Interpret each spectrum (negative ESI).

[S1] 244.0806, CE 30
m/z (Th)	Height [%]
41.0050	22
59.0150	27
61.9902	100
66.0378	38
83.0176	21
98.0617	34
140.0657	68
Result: Composition C10H14NO6-; not identified further. This scan alone may not settle the call. Much of the strong signal is not assigned to this ion. Observed at 253 s.

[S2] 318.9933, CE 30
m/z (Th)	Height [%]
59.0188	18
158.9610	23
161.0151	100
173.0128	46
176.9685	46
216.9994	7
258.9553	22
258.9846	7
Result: Candidate ion formulas, none certain: C11H6ClF2N2O5-, score 0.37. Observed at 253 s.

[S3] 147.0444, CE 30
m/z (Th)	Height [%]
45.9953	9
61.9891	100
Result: Tentative composition C9H7O2-. Much of the strong signal is not assigned to this ion. Observed at 254 s.

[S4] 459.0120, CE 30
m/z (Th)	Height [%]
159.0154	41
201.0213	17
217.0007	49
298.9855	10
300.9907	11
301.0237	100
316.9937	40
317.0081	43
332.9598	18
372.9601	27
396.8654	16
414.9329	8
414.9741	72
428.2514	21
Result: Likely inorganic or metal-containing ion. This scan alone may not settle the call. Observed at 254 s.

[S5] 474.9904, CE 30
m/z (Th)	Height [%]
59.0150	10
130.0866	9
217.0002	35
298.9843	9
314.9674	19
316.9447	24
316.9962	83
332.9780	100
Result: Likely inorganic or metal-containing ion. Observed at 255 s.

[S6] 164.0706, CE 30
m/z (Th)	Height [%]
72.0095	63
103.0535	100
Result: Composition C9H10NO2-; not identified further. This scan alone may not settle the call. Much of the strong signal is not assigned to this ion. Observed at 255 s.

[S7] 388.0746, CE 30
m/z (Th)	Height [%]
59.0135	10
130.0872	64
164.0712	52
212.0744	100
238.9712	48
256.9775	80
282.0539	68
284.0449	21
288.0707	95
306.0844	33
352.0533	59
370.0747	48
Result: Neutral losses: 2 H2O to 352.0533. Small ions: 59.0135 C2H3O2-. Observed at 256 s.

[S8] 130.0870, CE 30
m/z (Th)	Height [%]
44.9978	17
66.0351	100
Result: Composition C6H12NO2-; not identified further. This ion alone may not settle the call. Observed at 256 s.
Assigned peaks: 44.9978 CHO2- (C5H11N lost); 66.0351 C4H4N- (C2H8O2 lost)

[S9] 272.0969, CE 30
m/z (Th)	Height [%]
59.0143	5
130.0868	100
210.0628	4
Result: Candidate ion formulas, none certain: C8H18NO9-, score 0.75. Assuming C8H18NO9-: fragments: 130.0868 C6H12NO2-, 59.0143 C2H3O2-. Observed at 257 s.

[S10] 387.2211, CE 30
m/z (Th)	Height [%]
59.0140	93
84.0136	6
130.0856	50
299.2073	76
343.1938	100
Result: Ion C17H31N4O6-, likely [M-H]- of C17H32N4O6; structure open. This scan alone may not settle the call. Observed at 257 s.
Assigned peaks: 59.0140 C2H3O2-; 299.2073 C14H27N4O3- (C3H4O3 lost)

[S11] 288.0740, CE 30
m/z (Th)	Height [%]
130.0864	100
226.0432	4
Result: Candidate ion formulas, none certain: C8H18NO8S-, score 0.15. Observed at 257 s.

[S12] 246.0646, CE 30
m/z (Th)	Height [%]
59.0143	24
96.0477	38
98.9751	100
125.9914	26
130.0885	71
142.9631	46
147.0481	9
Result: Small ions: 130.0885 C6H12NO2-, 59.0143 C2H3O2-. Observed at 259 s.

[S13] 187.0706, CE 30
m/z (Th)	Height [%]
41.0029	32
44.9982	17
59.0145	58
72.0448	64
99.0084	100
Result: Small ions: 72.0448 C3H6NO-, 59.0145 C2H3O2-, 41.0029 C2HO-. The spectrum may be mixed. Observed at 260 s.

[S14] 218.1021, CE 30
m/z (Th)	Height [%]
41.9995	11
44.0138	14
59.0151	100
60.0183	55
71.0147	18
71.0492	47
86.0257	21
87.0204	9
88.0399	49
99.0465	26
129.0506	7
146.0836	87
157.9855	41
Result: Likely pantothenic acid, CC(C)(CO)C(O)C(=O)NCCC(=O)O (C9H17NO5, [M-H]-). The spectrum may be mixed. Observed at 260 s.
Structure candidates for C9H17NO5 [M-H]-, most likely first: pantothenic acid, CC(C)(CO)C(O)C(=O)NCCC(=O)O (77%); CC(C)(CO)C(O)C(=O)OCCC(N)=O (4%); none of these (19%)
Assigned peaks: 41.9995 CNO- cyanate; 44.0138 CH2NO- (C8H14O4 lost); 59.0151 C2H3O2- acetate or sugar cross-ring ion; 71.0147 C3H3O2- (C6H13NO3 lost); 71.0492 C4H7O- (piece *C(C)(C)CO); 86.0257 C3H4NO2- (C6H12O3 lost); 88.0399 C3H6NO2- (C6H10O3 lost); 99.0465 C5H7O2- (C4H9NO3 lost)

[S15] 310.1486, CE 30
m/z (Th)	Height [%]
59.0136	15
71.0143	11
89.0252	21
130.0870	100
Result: Tentative composition C12H24NO8-. Observed at 260 s.
Assigned peaks: 59.0136 C2H3O2-; 71.0143 C3H3O2-; 89.0252 C3H5O3-; 130.0870 C6H12NO2- (C6H12O6 lost)

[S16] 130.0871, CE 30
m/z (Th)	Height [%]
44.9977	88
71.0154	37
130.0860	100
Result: Composition C6H12NO2-; not identified further. This ion alone may not settle the call. Observed at 261 s.
Assigned peaks: 44.9977 CHO2- (C5H11N lost); 130.0860 C6H12NO2- (precursor)

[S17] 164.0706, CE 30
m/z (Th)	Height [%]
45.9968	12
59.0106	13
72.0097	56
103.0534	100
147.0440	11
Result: Composition C9H10NO2-; not identified further. This scan alone may not settle the call. Much of the strong signal is not assigned to this ion. Observed at 261 s.

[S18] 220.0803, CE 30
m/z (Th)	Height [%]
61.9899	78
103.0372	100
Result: Composition C8H14NO6-; not identified further. This scan alone may not settle the call. Much of the strong signal is not assigned to this ion. Observed at 261 s.

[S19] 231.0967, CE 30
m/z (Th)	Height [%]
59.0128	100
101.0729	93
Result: Ion C9H15N2O5-, likely [M-H]- of C9H16N2O5; structure open. This scan alone may not settle the call. Observed at 263 s.
Assigned peaks: 59.0128 C2H3O2- (C7H12N2O3 lost); 101.0729 C4H9N2O- (C5H6O4 lost)

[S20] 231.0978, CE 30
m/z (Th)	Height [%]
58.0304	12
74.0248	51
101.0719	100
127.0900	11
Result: Ion C9H15N2O5-, likely [M-H]- of C9H16N2O5; structure open. Observed at 265 s.
Assigned peaks: 58.0304 C2H4NO- (C7H11NO4 lost); 74.0248 C2H4NO2- (C7H11NO3 lost); 101.0719 C4H9N2O- (C5H6O4 lost)

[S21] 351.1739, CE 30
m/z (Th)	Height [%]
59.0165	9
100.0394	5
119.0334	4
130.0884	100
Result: Tentative composition C14H27N2O8-. Observed at 265 s.
Assigned peaks: 100.0394 C4H6NO2-; 119.0334 C4H7O4-; 130.0884 C6H12NO2-

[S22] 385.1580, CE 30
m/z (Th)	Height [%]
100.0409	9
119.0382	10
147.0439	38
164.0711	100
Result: Tentative composition C17H25N2O8-. Observed at 266 s.
Assigned peaks: 100.0409 C4H6NO2-; 147.0439 C9H7O2-; 164.0711 C9H10NO2-

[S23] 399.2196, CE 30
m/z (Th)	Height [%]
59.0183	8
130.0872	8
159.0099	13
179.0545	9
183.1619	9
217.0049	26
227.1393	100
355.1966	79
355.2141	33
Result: Ion C18H31N4O6-, likely [M-H]- of C18H32N4O6; structure open. Likely class: Polypeptides. This scan alone may not settle the call. Observed at 266 s.
Assigned peaks: 130.0872 C6H12NO2-; 183.1619 C9H19N4-; 227.1393 C11H19N2O3- (C7H12N2O3 lost); 355.1966 C16H27N4O5- (C2H4O lost)

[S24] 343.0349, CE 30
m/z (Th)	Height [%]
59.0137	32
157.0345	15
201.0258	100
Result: Small ions: 59.0137 C2H3O2-. Observed at 267 s.

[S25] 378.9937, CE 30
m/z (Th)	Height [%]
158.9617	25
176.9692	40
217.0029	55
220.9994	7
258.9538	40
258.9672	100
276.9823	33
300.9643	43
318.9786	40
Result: Likely inorganic or metal-containing ion. This scan alone may not settle the call. Observed at 267 s.

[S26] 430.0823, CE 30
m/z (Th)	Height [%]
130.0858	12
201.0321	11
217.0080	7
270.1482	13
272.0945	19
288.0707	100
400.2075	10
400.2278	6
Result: Candidate ion formulas, none certain: C17H22NO8P2-, score 0.15. Observed at 267 s.

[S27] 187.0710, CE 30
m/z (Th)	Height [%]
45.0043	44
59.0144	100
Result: Ion C7H11N2O4-, likely [M-H]- of C7H12N2O4; structure open. This scan alone may not settle the call. Observed at 267 s.
Structure candidates for C7H12N2O4 [M-H]-, most likely first: Aceglutamide, CC(=O)NC(CCC(N)=O)C(=O)O (38%); N-hydroxy-3-(6-oxooxazinan-3-yl)propanamide, O=C(CCC1CCC(=O)ON1)NO (10%); 1-(3-acetyl-4,5-dihydroxyimidazolidin-1-yl)ethanone, CC(=O)N1CN(C(C)=O)C(O)C1O (4%); none of these (48%)
Assigned peaks: 59.0144 C2H3O2- (C5H8N2O2 lost)

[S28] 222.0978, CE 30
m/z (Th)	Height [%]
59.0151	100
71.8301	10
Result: Composition C8H16NO6-; not identified further. This scan alone may not settle the call. Observed at 267 s.
Assigned peaks: 59.0151 C2H3O2- (C6H13NO4 lost)

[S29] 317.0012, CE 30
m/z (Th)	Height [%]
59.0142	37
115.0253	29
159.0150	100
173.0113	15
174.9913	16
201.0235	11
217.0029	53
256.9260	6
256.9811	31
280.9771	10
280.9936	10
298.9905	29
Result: Neutral losses: H2O to 298.9905, C2H4O2 to 256.9811. Small ions: 59.0142 C2H3O2-. Candidate ion formulas, none certain: C9H9N4O5S2-, score 0.16. Observed at 268 s.

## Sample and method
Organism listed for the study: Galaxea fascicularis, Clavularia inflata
MS platform: ABI Sciex 6600 TripleTOF
Treatment: heat stress (33 °C)
Time: 72 h
Method: HILIC, negative mode
Material: whole coral holobiont
Run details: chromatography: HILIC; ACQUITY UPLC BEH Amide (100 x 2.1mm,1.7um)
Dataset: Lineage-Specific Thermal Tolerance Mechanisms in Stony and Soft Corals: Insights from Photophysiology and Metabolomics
